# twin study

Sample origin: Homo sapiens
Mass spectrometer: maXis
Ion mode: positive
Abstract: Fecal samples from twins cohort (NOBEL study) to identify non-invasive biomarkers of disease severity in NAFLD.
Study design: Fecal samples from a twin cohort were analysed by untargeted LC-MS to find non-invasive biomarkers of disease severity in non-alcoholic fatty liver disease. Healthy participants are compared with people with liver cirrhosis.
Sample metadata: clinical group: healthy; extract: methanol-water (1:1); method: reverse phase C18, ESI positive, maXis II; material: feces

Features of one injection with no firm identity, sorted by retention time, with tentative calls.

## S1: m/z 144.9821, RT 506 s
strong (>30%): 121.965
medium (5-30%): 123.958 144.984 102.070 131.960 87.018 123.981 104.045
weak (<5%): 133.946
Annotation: Reads as inorganic or metal-containing ion. (p = 0.80)

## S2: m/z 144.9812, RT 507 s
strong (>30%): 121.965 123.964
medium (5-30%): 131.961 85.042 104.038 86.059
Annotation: Reads as inorganic or metal-containing ion. (p = 0.80)

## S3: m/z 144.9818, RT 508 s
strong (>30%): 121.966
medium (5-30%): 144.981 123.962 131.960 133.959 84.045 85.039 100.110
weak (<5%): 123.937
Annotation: Reads as inorganic or metal-containing ion. (p = 0.80)

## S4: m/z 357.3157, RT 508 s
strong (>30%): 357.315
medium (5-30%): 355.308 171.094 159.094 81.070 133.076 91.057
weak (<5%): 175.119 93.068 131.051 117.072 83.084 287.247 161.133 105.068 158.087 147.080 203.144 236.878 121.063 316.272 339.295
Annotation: Low-mass fragments fit 161.133 C12H17+, 81.070 C6H9+.

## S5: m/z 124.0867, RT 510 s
strong (>30%): 124.086 [C6H10N3+ (precursor)]
medium (5-30%): 83.061 [C4H7N2+ (loss of C2H3N)] 107.058
Annotation: Ion formula C6H10N3+; adduct and structure open. A better scan would help confirm this. (p = 0.96)

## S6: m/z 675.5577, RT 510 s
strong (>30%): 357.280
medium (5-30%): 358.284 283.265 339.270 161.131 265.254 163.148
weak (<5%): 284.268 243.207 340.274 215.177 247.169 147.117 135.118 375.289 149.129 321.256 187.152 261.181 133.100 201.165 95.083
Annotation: Ion formula probably C42H75O6+. A better scan would help confirm this.

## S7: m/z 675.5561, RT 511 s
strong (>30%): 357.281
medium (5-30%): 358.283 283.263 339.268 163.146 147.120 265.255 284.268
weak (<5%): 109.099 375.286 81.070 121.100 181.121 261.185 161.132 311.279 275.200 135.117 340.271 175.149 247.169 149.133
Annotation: Ion formula probably C42H75O6+. A better scan would help confirm this.

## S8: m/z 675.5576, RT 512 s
strong (>30%): 357.280 [C24H37O2+] 283.265
medium (5-30%): 147.117 [C11H15+] 95.085 [C7H11+] 358.281 109.103 111.079 177.165 359.292 [C24H39O2+] 339.278 247.167 [C16H23O2+] 143.105 83.087 201.163 [C15H21+] 313.209 133.100 [C10H13+] 135.115 [C10H15+] 340.273 [C24H36O+•] 187.113 121.098 157.120 171.141
Annotation: Ion C42H75O6+, likely [M+H]+ of C42H74O6; structure open. A better scan would help confirm this. (p = 0.83).
Ranked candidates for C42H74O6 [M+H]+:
  CCCCCCC(O)CCCCCCCCCCC(=O)OC1CCC2(C)C(CCC3C2CC(O)C2(C)C(C(C)CCC(=O)O)CCC32)C1 (in silico) 0.07
  CCCCCCC(O)CCCCCCCCCCC(=O)OC1CCC2(C)C(C1)CC(O)C1C2CCC2(C)C(C(C)CCC(=O)O)CCC12 (in silico) 0.05
  none of these 0.88

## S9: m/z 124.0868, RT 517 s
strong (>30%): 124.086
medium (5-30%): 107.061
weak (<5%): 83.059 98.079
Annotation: Ion formula C6H10N3+; adduct and structure open. A better scan would help confirm this.

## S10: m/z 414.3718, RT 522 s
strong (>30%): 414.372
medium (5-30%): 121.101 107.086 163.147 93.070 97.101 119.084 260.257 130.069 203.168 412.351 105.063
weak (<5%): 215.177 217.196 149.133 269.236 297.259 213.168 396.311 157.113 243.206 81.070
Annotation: Ion formula probably C28H48NO+. A better scan would help confirm this.

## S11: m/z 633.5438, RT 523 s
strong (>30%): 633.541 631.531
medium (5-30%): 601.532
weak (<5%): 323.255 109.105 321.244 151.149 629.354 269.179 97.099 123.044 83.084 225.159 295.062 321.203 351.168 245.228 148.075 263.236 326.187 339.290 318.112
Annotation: Ion formula probably C38H74NaO5+. A better scan would help confirm this.

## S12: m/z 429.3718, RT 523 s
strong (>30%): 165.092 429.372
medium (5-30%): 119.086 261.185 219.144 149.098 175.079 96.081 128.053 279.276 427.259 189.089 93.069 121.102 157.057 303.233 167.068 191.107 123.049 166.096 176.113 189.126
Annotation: Ion formula probably C29H49O2+. A better scan would help confirm this.

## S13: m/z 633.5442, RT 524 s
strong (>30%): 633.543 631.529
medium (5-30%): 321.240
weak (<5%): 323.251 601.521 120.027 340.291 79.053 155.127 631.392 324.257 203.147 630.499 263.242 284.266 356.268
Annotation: Ion formula probably C38H74NaO5+. This ion alone may not settle the call.

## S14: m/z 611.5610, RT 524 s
strong (>30%): 311.294 [C20H39O2+] 265.253 [C18H33O+] 283.268 299.257 [C18H35O3+]
medium (5-30%): 213.185 [C13H25O2+] 85.099 163.149 266.256 609.477 81.069 [C6H9+] 284.276 199.168 [C12H23O2+] 167.140 203.171 95.085 [C7H11+] 235.248 247.243 281.251 313.322 99.121 138.137 97.104
Annotation: Ion formula probably C38H75O5+. (p = 0.84)

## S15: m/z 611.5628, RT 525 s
strong (>30%): 311.295 [C20H39O2+] 265.253 [C18H33O+] 283.264
medium (5-30%): 247.240 [C18H31+] 299.255 312.298 83.084 [C6H11+] 153.125 121.099 285.263 157.121 [C9H17O2+] 313.300 267.263 143.107 [C8H15O2+] 126.099 157.092 86.101 98.100 197.190 [C13H25O+] 282.230 608.498 129.092 [C7H13O2+]
Annotation: Ion formula probably C38H75O5+. A better scan would help confirm this. (p = 0.83)

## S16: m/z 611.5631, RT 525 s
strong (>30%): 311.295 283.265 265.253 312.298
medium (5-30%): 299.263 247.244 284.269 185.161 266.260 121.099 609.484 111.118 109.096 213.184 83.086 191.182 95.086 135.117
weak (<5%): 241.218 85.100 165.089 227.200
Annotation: Ion formula probably C38H75O5+. A better scan would help confirm this.

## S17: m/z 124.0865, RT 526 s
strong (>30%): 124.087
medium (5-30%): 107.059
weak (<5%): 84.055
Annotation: Ion formula C6H10N3+; adduct and structure open. A better scan would help confirm this.

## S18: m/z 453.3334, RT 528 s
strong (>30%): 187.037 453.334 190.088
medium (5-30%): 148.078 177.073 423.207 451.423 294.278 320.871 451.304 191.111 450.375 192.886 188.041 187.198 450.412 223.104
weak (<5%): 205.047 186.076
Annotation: Ion formula probably C30H45O3+. A better scan would help confirm this. Much of the strong signal is not assigned to this ion.

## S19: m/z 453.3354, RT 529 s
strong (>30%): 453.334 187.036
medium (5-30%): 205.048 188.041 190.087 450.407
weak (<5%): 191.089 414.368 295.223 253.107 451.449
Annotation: Ion formula probably C30H45O3+. A better scan would help confirm this.

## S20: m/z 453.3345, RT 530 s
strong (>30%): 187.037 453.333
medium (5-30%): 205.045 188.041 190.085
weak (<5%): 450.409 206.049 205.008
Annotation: Ion formula probably C30H45O3+. A better scan would help confirm this. Much of the strong signal is not assigned to this ion.

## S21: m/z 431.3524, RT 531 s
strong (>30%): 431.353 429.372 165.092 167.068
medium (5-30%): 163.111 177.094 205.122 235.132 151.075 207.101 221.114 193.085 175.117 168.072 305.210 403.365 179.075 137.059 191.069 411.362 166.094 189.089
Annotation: Ion formula C28H47O3+; adduct and structure open. A better scan would help confirm this.

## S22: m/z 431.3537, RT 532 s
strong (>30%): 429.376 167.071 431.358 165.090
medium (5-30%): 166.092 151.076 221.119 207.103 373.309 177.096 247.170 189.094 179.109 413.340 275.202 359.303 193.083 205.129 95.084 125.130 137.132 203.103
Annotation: Low-mass fragments fit 151.076 C9H11O2+, 137.132 C10H17+.
